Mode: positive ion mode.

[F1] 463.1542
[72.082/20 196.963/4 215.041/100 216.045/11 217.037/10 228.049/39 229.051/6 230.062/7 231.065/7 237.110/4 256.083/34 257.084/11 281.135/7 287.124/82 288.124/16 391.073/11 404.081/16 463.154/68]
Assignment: Precursor loses C3H9N to 404.081, C6H8O6 to 287.124. By mass alone: 72.082 C4H10N+. Formula candidates: C22H27N2O7S+ (score 0.12, explains 100%). It comes off at 3.7 min.

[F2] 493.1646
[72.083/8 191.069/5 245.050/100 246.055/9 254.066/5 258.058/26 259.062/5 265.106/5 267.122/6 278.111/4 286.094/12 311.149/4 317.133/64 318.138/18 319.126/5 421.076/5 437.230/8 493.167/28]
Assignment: Precursor loses C6H8O6 to 317.133. By mass alone: 72.083 C4H10N+. It comes off at 3.7 min.

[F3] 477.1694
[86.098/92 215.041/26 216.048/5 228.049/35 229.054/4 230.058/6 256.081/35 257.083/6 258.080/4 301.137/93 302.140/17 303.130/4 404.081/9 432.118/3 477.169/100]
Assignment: Precursor loses C6H8O6 to 301.137. By mass alone: 86.098 C5H12N+. It comes off at 3.7 min.

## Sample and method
Species named by the depositors: Homo sapiens
Mass spectrometer: maXis
Preparation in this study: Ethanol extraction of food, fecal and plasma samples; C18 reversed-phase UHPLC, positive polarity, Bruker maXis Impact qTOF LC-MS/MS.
Extract: ethanol
Method: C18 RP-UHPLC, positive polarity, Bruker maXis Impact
Study: CIAO C18-LC-MS/MS Positive Polarity
MassIVE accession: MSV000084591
